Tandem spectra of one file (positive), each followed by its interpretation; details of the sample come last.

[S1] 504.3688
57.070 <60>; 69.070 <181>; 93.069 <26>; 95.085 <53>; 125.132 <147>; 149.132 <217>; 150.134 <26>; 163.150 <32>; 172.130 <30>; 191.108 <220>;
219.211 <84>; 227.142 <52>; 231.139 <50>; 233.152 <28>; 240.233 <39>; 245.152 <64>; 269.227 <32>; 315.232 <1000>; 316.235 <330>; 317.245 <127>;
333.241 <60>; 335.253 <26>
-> C30H50NO5+; most likely C30H46O5 as [M+NH4]+. No structure assigned. (p = 0.86). Retention 13.0 min.
Assigned peaks: 315.232 C21H31O2+ (loss of C9H19NO3); 231.139 C15H19O2+; 227.142 C16H19O+; 219.211 C16H27+; 191.108 C12H15O2+; 149.132 C11H17+; 125.132 C9H17+; 95.085 C7H11+; 69.070 C5H9+; 57.070 C4H9+

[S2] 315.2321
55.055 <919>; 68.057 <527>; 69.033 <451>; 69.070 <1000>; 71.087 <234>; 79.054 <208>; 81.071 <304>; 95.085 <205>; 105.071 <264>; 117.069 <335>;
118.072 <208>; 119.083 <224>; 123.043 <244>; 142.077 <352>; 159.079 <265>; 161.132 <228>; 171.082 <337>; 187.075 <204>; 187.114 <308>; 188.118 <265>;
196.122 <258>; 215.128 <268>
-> C21H31O2+; most likely C21H30O2 as [M+H]+. No structure assigned. Retention 14.0 min.

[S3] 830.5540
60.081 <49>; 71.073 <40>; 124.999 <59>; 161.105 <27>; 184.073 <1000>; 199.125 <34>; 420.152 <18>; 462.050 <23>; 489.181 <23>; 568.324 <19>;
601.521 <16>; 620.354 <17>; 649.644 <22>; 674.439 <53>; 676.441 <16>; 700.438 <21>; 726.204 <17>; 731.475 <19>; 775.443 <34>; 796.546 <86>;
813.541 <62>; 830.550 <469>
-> C44H81NO11P+; most likely C44H80NO11P as [M+H]+. No structure assigned. Class: Glycerophospholipids. (p = 0.83). Retention 13.3 min.
Assigned peaks: 830.550 precursor; 674.439 C35H65NO9P+ (loss of C9H16O2); 184.073 C5H15NO4P+; 60.081 C3H10N+

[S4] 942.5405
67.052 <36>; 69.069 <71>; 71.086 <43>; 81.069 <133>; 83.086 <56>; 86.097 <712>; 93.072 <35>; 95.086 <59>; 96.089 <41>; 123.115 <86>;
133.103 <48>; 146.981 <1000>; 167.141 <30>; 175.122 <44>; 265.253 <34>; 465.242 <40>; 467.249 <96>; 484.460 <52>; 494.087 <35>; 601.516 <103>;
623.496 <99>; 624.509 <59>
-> Fragments with one fitting formula: 95.086 C7H11+, 86.097 C5H12N+, 83.086 C6H11+. Retention 13.7 min.

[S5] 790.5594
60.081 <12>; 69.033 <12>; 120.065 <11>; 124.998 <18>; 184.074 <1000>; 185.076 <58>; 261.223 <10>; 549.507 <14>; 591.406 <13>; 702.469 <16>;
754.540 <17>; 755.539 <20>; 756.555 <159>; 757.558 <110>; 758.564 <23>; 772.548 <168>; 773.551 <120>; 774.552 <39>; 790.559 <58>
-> C42H81NO10P+; most likely C42H80NO10P as [M+H]+. No structure assigned. Class: Glycerophospholipids. (p = 0.88). Retention 15.3 min.
Assigned peaks: 790.559 precursor; 772.548 C42H79NO9P+ (loss of H2O); 184.074 C5H15NO4P+

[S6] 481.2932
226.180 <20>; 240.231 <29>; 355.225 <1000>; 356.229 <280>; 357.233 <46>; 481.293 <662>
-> C28H42NaO5+; most likely C28H42O5 as [M+Na]+. No structure assigned. (p = 0.79). Retention 13.1 min.
Assigned peaks: 481.293 precursor; 355.225 C21H32NaO3+ (loss of C7H10O2)
Chance of each structure for C28H42O5 [M+Na]+: Chaxine B, CC(C)C(C)C=CC(C)C1CCC2C(=CC(=O)OC3(C)CCC(O)CC3=O)C(=O)CCC21C, p=0.30; CC(C)C(C)C=CC(C)C1CCC2C(=CC(=O)OC3CCC(C)(O)C(=O)C3)C(=O)CCC21C, p=0.03; something else, p=0.67

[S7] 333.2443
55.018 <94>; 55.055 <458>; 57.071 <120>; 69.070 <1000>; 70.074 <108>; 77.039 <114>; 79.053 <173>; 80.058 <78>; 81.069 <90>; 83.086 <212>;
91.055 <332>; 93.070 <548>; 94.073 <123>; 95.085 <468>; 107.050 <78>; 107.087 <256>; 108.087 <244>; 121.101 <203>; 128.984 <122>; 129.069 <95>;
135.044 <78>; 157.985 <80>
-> Fragments with one fitting formula: 121.101 C9H13+, 93.070 C7H9+, 83.086 C6H11+, 69.070 C5H9+, 55.018 C3H3O+. Retention 12.9 min.

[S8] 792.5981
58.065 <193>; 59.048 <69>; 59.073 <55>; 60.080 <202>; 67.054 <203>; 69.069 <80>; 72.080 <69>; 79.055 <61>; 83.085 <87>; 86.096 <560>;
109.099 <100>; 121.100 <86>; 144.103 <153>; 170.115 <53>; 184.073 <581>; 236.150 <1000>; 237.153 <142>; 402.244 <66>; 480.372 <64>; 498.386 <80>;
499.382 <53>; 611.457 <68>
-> Fragments with one fitting formula: 83.085 C6H11+, 67.054 C5H7+, 58.065 C3H8N+. Retention 15.0 min.

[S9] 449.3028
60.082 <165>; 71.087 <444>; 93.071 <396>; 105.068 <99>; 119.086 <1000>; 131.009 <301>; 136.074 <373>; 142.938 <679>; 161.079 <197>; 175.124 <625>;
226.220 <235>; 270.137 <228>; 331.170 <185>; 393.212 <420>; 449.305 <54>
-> The ion is C28H42NaO3+. Another ion of the same compound would help confirm this. Much of the strong signal is not assigned to this ion. Retention 13.2 min.

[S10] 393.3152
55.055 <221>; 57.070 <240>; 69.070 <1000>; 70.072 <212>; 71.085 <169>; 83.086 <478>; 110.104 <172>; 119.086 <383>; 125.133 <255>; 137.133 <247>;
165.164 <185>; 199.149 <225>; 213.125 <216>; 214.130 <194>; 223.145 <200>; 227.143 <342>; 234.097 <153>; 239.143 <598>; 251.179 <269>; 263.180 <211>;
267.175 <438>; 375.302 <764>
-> Ion formula probably C28H41O+. (p = 0.76). Retention 13.3 min.
Assigned peaks: 267.175 C19H23O+ (loss of C9H18); 263.180 C20H23+ (loss of C8H18O); 251.179 C19H23+ (loss of C9H18O); 239.143 C17H19O+ (loss of C11H22); 227.143 C16H19O+ (loss of C12H22); 199.149 C15H19+ (loss of C13H22O); 165.164 C12H21+; 137.133 C10H17+; 125.133 C9H17+; 119.086 C9H11+; 83.086 C6H11+; 71.085 C5H11+; 69.070 C5H9+; 57.070 C4H9+; 55.055 C4H7+

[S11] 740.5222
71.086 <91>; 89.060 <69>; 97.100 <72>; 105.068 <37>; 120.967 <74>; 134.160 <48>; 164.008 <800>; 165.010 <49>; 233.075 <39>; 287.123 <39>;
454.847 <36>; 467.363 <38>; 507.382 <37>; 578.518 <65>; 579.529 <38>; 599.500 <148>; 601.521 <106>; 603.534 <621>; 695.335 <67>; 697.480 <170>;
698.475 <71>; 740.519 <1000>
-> Probably PE 34:1, C39H76NO8P, as [M+Na]+. (p = 0.75). Retention 13.7 min.
Assigned peaks: 740.519 precursor; 698.475 C36H70NNaO8P+ (loss of C3H6); 697.480 C37H71NaO8P+ (loss of C2H5N); 603.534 C37H72NaO4+ (loss of C2H4NO4P); 599.500 C37H68NaO4+ (loss of C2H8NO4P); 507.382 C27H56O6P+; 467.363 C26H53NaO3P+; 164.008 C2H8NNaO4P+; 97.100 C7H13+; 71.086 C5H11+

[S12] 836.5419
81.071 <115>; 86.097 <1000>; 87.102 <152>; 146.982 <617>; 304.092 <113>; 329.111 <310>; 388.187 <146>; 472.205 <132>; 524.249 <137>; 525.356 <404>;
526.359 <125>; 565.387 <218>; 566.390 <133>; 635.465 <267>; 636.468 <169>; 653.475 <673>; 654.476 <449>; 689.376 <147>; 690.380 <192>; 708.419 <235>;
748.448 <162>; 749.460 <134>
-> Probably PC 36:4;O2, C44H80NO10P, as [M+Na]+. A better scan would help confirm this. (p = 0.70). Retention 14.6 min.
Assigned peaks: 749.460 C39H69NNaO9P+•; 708.419 C36H64NNaO9P+ (loss of C8H16O); 388.187 C16H32NNaO6P+; 304.092 C10H20NNaO6P+; 146.982 C2H5NaO4P+; 86.097 C5H12N+; 81.071 C6H9+

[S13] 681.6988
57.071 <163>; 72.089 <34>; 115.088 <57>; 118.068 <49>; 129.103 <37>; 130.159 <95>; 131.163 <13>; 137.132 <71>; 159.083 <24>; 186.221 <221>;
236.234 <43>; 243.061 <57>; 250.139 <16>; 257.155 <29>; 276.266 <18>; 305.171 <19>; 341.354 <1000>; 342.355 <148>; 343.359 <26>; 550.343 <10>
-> Ion formula probably C42H89N4O2+. Another ion of the same compound would help confirm this. Retention 14.6 min.

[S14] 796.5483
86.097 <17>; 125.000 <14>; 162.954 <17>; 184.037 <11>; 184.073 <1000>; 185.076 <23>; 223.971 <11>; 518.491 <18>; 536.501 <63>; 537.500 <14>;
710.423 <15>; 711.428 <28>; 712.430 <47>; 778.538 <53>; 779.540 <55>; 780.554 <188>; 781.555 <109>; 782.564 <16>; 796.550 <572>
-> C44H79NO9P+; most likely C44H78NO9P as [M+H]+. No structure assigned. Class: Glycerophospholipids. (p = 0.84). Retention 14.5 min.
Assigned peaks: 796.550 precursor; 778.538 C44H77NO8P+ (loss of H2O); 184.073 C5H15NO4P+

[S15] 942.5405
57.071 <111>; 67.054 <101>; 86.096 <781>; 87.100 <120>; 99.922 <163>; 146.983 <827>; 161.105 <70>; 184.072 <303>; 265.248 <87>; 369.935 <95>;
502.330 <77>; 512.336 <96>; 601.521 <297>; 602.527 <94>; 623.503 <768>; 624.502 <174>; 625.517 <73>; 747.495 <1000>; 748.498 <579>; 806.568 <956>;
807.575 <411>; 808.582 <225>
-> Fragments with one fitting formula: 86.096 C5H12N+, 67.054 C5H7+. Retention 13.2 min.

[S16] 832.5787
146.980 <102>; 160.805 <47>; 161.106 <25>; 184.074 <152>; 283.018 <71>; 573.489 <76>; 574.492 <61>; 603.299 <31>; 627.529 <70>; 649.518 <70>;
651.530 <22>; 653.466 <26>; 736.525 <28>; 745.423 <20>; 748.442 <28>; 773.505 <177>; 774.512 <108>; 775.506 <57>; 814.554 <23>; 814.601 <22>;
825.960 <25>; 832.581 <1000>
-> Precursor loses C3H9N to 773.505. Retention 15.1 min.

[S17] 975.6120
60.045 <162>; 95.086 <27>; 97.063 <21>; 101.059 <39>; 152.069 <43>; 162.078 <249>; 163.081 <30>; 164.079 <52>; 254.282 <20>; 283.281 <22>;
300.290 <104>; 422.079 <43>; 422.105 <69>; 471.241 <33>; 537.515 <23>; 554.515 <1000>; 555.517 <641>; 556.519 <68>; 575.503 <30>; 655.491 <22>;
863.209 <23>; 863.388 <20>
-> Fragments with one fitting formula: 162.078 C7H8N5+, 60.045 C2H6NO+. Retention 13.4 min.

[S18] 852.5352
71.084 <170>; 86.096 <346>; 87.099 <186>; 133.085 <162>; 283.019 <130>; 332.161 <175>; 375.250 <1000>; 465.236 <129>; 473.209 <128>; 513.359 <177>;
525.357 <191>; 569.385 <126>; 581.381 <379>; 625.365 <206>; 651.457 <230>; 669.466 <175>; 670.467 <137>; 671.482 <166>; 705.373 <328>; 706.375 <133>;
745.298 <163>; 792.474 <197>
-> Fragments with one fitting formula: 86.096 C5H12N+. Retention 13.1 min.

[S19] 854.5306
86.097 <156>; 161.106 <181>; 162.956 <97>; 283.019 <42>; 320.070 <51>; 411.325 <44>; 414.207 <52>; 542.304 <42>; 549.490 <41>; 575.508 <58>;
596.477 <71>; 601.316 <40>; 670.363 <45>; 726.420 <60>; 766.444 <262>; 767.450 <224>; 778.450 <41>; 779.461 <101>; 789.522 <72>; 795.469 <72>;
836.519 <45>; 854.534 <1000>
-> Precursor loses H2O to 836.519. Fragments with one fitting formula: 86.097 C5H12N+. Retention 15.4 min.

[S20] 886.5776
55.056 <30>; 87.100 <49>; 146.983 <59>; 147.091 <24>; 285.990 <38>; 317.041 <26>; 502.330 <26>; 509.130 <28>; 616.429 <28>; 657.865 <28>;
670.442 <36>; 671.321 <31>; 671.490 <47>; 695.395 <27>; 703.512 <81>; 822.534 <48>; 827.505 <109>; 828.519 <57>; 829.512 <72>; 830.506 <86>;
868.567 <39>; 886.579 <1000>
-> Precursor loses H2O to 868.567, C3H9N to 827.505. Retention 13.2 min.

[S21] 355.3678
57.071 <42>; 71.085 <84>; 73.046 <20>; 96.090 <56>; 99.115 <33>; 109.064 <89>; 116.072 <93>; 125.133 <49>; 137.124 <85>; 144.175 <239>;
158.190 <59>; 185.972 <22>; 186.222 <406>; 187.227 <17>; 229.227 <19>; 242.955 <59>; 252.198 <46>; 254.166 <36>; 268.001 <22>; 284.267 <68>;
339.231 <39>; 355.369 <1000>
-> Fragments with one fitting formula: 158.190 C10H24N+, 144.175 C9H22N+, 125.133 C9H17+. Retention 15.2 min.

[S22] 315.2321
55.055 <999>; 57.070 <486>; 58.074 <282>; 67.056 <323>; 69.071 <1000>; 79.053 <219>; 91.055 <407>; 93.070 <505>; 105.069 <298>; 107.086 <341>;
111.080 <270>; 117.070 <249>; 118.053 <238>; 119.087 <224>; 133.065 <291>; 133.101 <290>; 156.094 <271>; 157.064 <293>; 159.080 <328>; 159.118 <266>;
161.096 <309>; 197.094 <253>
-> Fragments with one fitting formula: 161.096 C11H13O+, 159.080 C11H11O+, 133.101 C10H13+, 117.070 C9H9+, 111.080 C7H11O+, 107.086 C8H11+, 93.070 C7H9+, 91.055 C7H7+, 57.070 C4H9+. Possible markers: 91.055 (benzyl or tropylium). Retention 13.1 min.

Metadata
Source: Tolypocladium inflatum
Instrument: 6545 Q-TOF LC/MS
Preparation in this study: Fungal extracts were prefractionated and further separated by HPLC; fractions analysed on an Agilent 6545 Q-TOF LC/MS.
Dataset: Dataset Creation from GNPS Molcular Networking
